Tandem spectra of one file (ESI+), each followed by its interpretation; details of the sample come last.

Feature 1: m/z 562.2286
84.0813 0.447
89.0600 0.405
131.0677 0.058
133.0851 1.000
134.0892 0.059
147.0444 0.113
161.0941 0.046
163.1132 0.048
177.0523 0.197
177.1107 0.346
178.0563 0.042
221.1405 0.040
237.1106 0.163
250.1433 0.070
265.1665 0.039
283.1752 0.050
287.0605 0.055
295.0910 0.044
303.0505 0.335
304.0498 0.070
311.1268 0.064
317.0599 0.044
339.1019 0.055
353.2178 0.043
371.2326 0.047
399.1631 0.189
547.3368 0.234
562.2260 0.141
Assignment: Fragments with one fitting formula: 89.0600 C4H9O2+, 84.0813 C5H10N+. Commonly read as 89.0600 (polyethylene glycol unit), 84.0813 (lysine or pipecolate immonium), though other structures fit. Formula: undetermined. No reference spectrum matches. It comes off at 229 s.

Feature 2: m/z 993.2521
177.0544 0.578 C10H9O3+
178.0567 0.086
195.0668 0.051
287.0530 0.035
303.0481 0.067 C15H11O7+
304.0542 0.030
317.0649 1.000 C16H13O7+
318.0685 0.188
339.1075 0.341 C16H19O8+
340.1091 0.063
463.0886 0.033
493.0977 0.984
494.1005 0.259
495.1024 0.056
Assignment: Ion formula probably C44H49O26+. Likely class: Flavonoids. It comes off at 240 s.

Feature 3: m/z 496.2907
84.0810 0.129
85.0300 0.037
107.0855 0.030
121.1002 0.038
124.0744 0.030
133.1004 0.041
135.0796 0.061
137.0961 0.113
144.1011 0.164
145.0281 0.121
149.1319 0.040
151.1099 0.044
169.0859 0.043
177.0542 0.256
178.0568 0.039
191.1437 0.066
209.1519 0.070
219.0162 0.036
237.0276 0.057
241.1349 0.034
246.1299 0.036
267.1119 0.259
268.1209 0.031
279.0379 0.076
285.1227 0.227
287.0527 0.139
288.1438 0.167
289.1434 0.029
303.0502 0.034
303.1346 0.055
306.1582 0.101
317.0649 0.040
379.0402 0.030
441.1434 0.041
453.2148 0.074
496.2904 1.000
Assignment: Fragments with one fitting formula: 149.1319 C11H17+, 137.0961 C9H13O+, 133.1004 C10H13+, 121.1002 C9H13+, 107.0855 C8H11+, 84.0810 C5H10N+. Commonly read as 84.0810 (lysine or pipecolate immonium), though other structures fit. Formula: undetermined. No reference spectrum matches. It comes off at 243 s.

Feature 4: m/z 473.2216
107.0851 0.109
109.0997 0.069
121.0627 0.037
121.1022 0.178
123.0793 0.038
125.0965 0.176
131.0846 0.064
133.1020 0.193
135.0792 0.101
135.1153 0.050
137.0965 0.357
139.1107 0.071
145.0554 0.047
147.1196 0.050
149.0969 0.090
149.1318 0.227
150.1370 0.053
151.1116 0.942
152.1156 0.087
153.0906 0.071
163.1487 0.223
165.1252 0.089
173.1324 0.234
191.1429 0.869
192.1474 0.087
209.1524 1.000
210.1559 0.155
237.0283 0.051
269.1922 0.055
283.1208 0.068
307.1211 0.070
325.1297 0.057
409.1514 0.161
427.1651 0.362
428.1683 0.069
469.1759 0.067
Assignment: Fragments with one fitting formula: 173.1324 C13H17+, 163.1487 C12H19+, 149.1318 C11H17+, 137.0965 C9H13O+, 131.0846 C10H11+, 125.0965 C8H13O+, 107.0851 C8H11+. Formula: undetermined. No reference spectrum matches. It comes off at 257 s.

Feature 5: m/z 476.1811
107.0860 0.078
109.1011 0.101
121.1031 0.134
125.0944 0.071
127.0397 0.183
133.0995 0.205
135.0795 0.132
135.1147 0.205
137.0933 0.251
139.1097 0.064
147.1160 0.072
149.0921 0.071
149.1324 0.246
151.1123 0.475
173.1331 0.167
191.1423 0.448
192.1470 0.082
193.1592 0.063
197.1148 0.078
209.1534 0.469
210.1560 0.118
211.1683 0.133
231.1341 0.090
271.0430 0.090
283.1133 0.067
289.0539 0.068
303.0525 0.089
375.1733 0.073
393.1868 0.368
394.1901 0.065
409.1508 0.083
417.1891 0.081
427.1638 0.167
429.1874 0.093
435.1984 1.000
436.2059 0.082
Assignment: Fragments with one fitting formula: 173.1331 C13H17+, 151.1123 C10H15O+, 149.1324 C11H17+, 147.1160 C11H15+, 127.0397 C6H7O3+, 109.1011 C8H13+, 107.0860 C8H11+. Formula: undetermined. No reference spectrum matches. It comes off at 258 s.

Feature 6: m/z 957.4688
85.0277 0.048 C4H5O2+
115.0758 0.034
127.0399 0.059
129.0534 0.083 C6H9O3+
145.0479 0.075
147.0649 0.104 C6H11O4+
159.0243 0.031
231.0504 0.040
251.1792 0.184 C19H23+
252.1819 0.055
261.0956 0.043 C11H17O7+
269.1895 1.000 C19H25O+
270.1936 0.188
281.2281 0.044
287.2015 0.382 C19H27O2+
288.2046 0.077
395.2982 0.040
396.2956 0.034
401.2325 0.056 C24H33O5+
413.3030 0.087 C27H41O3+
419.2435 0.104 C24H35O6+
431.3180 0.048
453.1823 0.044
565.2984 0.102 C30H45O10+
566.3071 0.039
661.3626 0.045 C29H57O16+
709.4178 0.079
710.4199 0.045
957.4725 0.426 C47H73O20+ precursor
Assignment: Ion formula probably C47H73O20+. It comes off at 265 s.

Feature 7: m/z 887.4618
129.0539 0.094 C6H9O3+
147.0654 0.098 C6H11O4+
251.1799 0.113 C19H23+
269.1896 0.501 C19H25O+
270.1921 0.103
287.1999 0.215 C19H27O2+
288.2042 0.033
393.2798 0.052 C27H37O2+
411.2878 0.081 C27H39O3+
413.3047 0.044 C27H41O3+
419.2421 0.062 C24H35O6+
429.2973 0.063 C27H41O4+
431.3190 0.060
561.3457 0.146 C25H53O13+
562.3478 0.051
563.3567 0.079 C32H51O8+
564.3611 0.038
565.3015 0.063 C30H45O10+
707.4011 1.000 C38H59O12+
708.4059 0.447
709.4076 0.138
725.4116 0.046 C38H61O13+
Assignment: Ion C44H71O18+, likely [M+H]+ of C44H70O18; structure open. Likely class: Steroids and steroid derivatives. It comes off at 272 s.

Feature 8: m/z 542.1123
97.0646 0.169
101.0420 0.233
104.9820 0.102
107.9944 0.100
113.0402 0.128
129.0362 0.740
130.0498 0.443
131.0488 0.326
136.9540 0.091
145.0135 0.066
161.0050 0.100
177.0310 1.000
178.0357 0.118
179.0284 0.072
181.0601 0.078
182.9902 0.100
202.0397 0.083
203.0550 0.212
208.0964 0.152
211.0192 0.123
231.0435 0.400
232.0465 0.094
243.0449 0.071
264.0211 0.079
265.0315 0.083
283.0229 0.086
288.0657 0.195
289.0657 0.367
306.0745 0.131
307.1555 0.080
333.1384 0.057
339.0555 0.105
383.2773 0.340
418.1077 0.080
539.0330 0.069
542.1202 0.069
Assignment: Fragments with one fitting formula: 145.0135 C5H5O5+, 130.0498 C5H8NO3+. Formula: undetermined. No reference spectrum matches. It comes off at 293 s.

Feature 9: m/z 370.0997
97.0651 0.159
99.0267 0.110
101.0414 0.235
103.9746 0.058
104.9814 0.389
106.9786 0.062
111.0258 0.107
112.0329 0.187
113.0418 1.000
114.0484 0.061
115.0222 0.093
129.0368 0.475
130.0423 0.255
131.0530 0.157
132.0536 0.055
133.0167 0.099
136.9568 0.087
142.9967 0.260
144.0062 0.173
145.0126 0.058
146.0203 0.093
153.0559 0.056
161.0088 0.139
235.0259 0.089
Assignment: Fragments with one fitting formula: 142.9967 C5H3O5+, 97.0651 C6H9O+. Formula: undetermined. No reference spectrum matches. It comes off at 324 s.

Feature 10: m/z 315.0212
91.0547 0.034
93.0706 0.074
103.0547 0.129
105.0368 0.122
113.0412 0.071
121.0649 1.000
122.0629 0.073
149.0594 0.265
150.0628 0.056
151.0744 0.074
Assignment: Fragments with one fitting formula: 103.0547 C8H7+, 93.0706 C7H9+. Candidate ion formulas, none certain: C10H11N4O4S2+ (score 0.45, explains 93%). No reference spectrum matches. It comes off at 327 s.

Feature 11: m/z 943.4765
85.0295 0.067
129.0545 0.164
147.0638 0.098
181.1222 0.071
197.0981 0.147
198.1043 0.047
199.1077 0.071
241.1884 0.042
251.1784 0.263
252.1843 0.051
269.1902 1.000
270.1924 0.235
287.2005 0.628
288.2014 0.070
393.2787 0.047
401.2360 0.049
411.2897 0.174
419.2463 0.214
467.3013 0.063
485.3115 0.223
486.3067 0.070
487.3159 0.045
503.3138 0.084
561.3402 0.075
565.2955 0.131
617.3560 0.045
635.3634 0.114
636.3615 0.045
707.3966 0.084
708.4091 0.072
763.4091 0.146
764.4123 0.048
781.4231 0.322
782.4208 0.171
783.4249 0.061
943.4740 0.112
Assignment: Mass differences fit C6H10O5 to 781.4231, C6H12O6 to 763.4091. Formula: undetermined. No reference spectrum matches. It comes off at 332 s.

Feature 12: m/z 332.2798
105.0350 0.173
113.0425 0.070
132.0651 1.000 C5H10NO3+
133.0713 0.080
149.0609 0.573
150.0624 0.046
296.2608 0.096
314.2678 0.219 C18H36NO3+ (loss of H2O)
332.2780 0.195 C18H38NO4+ precursor
Assignment: Ion formula probably C18H38NO4+. It comes off at 333 s.
Possible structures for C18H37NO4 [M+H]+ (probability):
- CCCCCCCCCCCCCN(C)C(C)(C(=O)O)C(O)O, p=12%
- 1-dodecyl-2-(hydroxymethyl)piperidine-3,4,5-triol, CCCCCCCCCCCCN1CC(O)C(O)C(O)C1CO, p=4%
- not listed, p=84%

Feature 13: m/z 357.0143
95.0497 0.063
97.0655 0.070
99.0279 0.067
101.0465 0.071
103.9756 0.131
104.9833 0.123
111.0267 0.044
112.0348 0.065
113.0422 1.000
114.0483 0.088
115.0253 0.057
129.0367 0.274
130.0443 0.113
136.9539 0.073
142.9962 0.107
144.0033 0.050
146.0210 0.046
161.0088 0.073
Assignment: Fragments with one fitting formula: 142.9962 C5H3O5+, 97.0655 C6H9O+, 95.0497 C6H7O+. Candidate ion formulas, none certain: C14H10N2NaO6S+ (score 0.09, explains 83%). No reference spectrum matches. It comes off at 348 s.

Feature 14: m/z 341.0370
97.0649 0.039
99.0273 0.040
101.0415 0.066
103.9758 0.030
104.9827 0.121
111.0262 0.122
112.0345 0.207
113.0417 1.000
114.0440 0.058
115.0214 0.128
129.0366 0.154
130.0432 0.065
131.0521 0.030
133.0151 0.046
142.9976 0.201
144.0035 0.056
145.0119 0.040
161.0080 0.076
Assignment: Fragments with one fitting formula: 142.9976 C5H3O5+. Candidate ion formulas, none certain: C12H13N4O4S2+ (score 0.30, explains 87%). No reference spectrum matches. It comes off at 359 s.

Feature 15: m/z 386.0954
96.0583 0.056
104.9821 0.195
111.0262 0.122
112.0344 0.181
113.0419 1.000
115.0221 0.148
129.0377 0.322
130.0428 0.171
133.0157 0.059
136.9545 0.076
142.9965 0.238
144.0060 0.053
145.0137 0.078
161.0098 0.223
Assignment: Fragments with one fitting formula: 145.0137 C5H5O5+, 142.9965 C5H3O5+. Formula: undetermined. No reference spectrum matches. It comes off at 361 s.

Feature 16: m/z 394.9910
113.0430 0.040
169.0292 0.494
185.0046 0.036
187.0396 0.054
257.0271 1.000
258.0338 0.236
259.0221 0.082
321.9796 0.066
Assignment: Candidate ion formulas, none certain: C16H12ClN2O4S2+ (score 0.14, explains 91%). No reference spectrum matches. It comes off at 389 s.

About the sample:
Source given for the study: food metagenome
Mass spectrometer: maXis
Method: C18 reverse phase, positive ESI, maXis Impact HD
Material: food
Study: GFOP - Food - Plate1-26;28
MassIVE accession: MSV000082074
